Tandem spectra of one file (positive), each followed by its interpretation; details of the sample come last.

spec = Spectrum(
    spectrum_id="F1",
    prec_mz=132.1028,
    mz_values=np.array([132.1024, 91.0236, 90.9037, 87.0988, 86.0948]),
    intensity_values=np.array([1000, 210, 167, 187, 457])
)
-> Likely formula C6H13NO2 ([M+H]+, ion C6H14NO2+). RT 6.9 min.

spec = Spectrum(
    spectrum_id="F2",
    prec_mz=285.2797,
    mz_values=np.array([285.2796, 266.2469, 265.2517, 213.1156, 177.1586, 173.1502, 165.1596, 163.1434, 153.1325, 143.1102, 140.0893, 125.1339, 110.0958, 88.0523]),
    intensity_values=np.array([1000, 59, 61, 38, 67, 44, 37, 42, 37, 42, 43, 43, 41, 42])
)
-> Tentative composition C18H37O2+. This scan alone may not settle the call. RT 6.9 min.

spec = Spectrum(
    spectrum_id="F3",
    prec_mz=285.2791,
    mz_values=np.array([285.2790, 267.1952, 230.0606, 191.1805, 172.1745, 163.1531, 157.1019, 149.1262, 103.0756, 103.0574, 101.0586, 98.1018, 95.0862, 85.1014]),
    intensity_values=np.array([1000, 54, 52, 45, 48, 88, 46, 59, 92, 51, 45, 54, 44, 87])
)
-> Tentative composition C18H37O2+. RT 6.9 min.

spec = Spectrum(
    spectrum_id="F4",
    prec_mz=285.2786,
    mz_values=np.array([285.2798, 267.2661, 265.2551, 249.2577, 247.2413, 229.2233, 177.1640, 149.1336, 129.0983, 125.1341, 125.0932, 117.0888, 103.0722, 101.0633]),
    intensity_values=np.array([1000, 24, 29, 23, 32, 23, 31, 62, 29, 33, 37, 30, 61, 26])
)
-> The ion is C18H37O2+. RT 6.9 min.

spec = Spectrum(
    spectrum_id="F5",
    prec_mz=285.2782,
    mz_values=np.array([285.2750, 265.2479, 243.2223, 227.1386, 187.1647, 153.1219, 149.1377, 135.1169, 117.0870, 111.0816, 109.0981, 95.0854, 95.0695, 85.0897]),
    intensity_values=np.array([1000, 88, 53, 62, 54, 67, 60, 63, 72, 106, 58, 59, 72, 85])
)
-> Tentative composition C18H37O2+. RT 6.9 min.

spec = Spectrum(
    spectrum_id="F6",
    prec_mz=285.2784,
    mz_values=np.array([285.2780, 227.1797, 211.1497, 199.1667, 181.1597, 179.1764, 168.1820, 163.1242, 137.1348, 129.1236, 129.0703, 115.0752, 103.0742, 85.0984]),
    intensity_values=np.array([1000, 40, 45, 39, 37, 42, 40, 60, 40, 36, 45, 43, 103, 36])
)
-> Tentative composition C18H37O2+. RT 7.0 min.

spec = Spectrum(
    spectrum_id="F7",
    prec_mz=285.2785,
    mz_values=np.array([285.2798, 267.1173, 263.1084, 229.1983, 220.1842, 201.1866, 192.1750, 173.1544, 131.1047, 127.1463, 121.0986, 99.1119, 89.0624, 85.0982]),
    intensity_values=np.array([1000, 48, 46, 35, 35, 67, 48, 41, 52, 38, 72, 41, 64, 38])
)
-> Tentative composition C18H37O2+. RT 7.0 min.

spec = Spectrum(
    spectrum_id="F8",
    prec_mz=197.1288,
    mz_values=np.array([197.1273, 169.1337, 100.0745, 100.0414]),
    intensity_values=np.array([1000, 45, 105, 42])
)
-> Likely formula C10H16N2O2 ([M+H]+, ion C10H17N2O2+). This scan alone may not settle the call. RT 7.0 min.
Annotated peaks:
- m/z 197.1273 C10H17N2O2+ precursor
- m/z 169.1337 C9H17N2O+ loss of CO
- m/z 100.0745 C5H10NO+ loss of C5H7NO

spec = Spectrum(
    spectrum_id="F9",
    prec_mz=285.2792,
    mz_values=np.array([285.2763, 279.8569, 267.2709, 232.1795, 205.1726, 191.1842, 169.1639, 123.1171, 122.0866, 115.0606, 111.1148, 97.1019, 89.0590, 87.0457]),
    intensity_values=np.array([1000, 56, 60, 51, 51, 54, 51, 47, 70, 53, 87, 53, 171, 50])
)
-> Tentative composition C18H37O2+. RT 7.0 min.

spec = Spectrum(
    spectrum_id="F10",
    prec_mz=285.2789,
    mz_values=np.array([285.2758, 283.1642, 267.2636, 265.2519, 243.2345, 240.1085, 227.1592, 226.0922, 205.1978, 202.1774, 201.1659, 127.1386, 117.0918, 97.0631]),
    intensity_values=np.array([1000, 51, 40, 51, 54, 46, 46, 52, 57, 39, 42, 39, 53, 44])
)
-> Tentative composition C18H37O2+. This scan alone may not settle the call. RT 7.0 min.

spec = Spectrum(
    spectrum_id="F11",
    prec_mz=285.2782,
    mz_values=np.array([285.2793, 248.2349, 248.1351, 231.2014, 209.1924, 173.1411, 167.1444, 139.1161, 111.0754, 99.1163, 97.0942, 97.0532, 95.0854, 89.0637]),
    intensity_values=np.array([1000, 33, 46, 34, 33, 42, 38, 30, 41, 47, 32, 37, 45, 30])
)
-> Tentative composition C18H37O2+. RT 7.0 min.

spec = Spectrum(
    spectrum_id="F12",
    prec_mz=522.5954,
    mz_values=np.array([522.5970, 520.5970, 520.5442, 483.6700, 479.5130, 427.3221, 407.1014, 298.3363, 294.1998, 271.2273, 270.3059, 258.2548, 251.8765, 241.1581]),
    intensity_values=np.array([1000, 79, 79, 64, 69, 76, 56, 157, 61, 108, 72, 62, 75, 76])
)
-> Tentative composition C36H76N+. RT 7.1 min.

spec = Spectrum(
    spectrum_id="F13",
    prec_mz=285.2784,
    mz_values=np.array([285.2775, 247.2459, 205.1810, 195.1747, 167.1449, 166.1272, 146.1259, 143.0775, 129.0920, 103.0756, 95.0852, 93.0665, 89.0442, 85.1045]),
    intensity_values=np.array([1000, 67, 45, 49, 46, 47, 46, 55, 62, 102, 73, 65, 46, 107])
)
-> Tentative composition C18H37O2+. RT 7.1 min.

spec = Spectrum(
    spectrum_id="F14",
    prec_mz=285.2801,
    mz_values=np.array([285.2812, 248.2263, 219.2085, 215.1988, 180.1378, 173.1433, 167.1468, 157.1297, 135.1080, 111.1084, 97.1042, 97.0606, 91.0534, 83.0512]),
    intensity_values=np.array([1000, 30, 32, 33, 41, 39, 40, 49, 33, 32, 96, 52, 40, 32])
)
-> Tentative composition C18H37O2+. This scan alone may not settle the call. RT 7.1 min.

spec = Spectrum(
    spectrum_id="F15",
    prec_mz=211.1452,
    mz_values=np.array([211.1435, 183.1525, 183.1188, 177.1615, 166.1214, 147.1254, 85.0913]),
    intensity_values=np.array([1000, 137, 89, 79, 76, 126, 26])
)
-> The ion is C11H19N2O2+. This scan alone may not settle the call. RT 7.1 min.

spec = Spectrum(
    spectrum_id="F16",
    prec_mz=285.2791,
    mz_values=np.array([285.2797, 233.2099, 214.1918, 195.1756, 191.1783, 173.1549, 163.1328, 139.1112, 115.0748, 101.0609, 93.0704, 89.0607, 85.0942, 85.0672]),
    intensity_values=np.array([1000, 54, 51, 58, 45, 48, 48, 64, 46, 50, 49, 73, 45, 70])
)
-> Tentative composition C18H37O2+. RT 7.1 min.

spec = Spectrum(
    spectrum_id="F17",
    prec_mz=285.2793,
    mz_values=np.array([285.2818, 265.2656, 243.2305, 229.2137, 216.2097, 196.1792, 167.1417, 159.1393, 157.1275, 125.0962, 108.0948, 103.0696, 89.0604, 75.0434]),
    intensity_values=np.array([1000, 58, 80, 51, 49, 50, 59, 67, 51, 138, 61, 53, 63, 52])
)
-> Tentative composition C18H37O2+. This scan alone may not settle the call. RT 7.2 min.
Possible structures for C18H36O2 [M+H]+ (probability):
- stearic acid, CCCCCCCCCCCCCCCCCC(=O)O (0.17)
- ethyl hexadecanoate, CCCCCCCCCCCCCCCC(=O)OCC (0.05)
- Palmityl acetate, CCCCCCCCCCCCCCCCOC(C)=O (0.04)
- none of these (0.74)
Annotated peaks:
- m/z 285.2818 C18H37O2+ precursor
- m/z 243.2305 C15H31O2+ loss of C3H6
- m/z 229.2137 C14H29O2+ loss of C4H8
- m/z 159.1393 C9H19O2+
- m/z 125.0962 C8H13O+
- m/z 75.0434 C3H7O2+

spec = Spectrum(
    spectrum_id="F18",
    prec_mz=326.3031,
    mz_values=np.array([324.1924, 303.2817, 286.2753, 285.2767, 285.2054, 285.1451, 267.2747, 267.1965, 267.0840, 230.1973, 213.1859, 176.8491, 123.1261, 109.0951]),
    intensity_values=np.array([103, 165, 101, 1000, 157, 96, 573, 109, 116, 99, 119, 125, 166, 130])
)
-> Tentative composition C20H40NO2+. Much of the strong signal is not assigned to this ion. RT 7.2 min.

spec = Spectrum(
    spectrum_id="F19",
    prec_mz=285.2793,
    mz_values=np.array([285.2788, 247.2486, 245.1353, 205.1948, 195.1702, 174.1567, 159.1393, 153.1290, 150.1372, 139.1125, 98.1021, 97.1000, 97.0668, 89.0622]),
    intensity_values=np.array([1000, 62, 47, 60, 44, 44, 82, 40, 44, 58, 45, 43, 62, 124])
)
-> Tentative composition C18H37O2+. RT 7.2 min.

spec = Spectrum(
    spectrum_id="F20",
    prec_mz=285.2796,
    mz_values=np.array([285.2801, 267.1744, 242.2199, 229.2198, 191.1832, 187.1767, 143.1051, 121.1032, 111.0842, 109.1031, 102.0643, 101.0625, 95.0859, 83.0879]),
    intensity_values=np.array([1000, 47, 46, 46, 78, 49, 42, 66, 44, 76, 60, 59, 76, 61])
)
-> Tentative composition C18H37O2+. This scan alone may not settle the call. RT 7.2 min.

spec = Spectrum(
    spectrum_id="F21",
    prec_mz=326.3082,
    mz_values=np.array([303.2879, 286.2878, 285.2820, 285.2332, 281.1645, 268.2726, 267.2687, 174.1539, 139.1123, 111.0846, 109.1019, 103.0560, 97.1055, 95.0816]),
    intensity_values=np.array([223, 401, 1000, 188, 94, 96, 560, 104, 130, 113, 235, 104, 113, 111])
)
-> The ion is C20H40NO2+. This scan alone may not settle the call. Much of the strong signal is not assigned to this ion. RT 7.2 min.

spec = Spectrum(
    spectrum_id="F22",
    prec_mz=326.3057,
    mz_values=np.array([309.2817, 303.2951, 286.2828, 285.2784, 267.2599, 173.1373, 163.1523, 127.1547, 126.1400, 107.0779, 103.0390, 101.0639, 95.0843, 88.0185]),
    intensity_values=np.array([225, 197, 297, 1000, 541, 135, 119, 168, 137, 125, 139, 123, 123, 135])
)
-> Tentative composition C20H40NO2+. Much of the strong signal is not assigned to this ion. RT 7.2 min.

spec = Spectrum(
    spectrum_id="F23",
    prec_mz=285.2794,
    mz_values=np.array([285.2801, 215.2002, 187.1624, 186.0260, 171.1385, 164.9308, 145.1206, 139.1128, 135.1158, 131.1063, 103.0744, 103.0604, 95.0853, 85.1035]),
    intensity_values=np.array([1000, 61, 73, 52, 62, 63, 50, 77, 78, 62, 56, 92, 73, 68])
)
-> Tentative composition C18H37O2+. This scan alone may not settle the call. RT 7.2 min.

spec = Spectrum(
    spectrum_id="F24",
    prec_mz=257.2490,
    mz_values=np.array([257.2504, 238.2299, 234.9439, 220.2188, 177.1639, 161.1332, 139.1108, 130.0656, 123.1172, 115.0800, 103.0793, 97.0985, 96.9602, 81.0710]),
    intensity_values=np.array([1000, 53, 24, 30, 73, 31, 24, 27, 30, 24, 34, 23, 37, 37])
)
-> The ion is C16H33O2+. This scan alone may not settle the call. RT 7.2 min.

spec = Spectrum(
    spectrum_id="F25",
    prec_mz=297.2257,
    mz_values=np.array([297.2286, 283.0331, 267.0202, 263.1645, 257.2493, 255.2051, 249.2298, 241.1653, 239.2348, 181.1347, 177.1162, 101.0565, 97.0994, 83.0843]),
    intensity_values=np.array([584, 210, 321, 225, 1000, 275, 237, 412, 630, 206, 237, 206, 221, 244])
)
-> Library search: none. No confident formula. Losses from the precursor: C4H8 to 241.1653. By mass alone: 97.0994 C7H13+, 83.0843 C6H11+. RT 7.2 min.

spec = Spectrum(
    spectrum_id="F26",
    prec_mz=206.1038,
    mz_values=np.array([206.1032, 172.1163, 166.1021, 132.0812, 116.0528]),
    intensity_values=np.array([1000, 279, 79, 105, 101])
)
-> Tentative composition C9H20NS2+. RT 7.2 min.
Possible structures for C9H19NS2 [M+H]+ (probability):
- dibutyldithiocarbamic acid, CCCCN(CCCC)C(=S)S (0.30)
- bis(2-methylpropyl)carbamodithioic acid, CC(C)CN(CC(C)C)C(=S)S (0.13)
- none of these (0.57)
Annotated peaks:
- m/z 206.1032 C9H20NS2+ precursor
- m/z 172.1163 C9H18NS+ loss of H2S
- m/z 116.0528 C5H10NS+ loss of C4H10S

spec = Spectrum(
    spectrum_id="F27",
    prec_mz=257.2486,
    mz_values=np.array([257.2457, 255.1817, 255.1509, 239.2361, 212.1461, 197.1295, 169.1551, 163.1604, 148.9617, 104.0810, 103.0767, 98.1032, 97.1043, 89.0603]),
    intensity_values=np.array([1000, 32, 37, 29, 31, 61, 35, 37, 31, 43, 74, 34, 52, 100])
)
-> The ion is C16H33O2+. This scan alone may not settle the call. RT 7.3 min.

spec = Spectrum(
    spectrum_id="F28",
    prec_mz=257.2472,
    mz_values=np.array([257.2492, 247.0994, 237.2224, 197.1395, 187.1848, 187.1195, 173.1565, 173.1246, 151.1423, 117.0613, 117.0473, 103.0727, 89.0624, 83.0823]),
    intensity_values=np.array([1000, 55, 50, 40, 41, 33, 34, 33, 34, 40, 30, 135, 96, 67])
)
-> Tentative composition C16H33O2+. This scan alone may not settle the call. RT 7.3 min.

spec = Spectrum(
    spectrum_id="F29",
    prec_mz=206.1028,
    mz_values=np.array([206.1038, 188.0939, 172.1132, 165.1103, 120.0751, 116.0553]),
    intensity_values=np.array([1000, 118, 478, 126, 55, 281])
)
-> Tentative composition C9H20NS2+. RT 7.3 min.

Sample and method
Instrument: maXis
Run type: blank
Study: Staphylococcus healthy skin isolates
Repository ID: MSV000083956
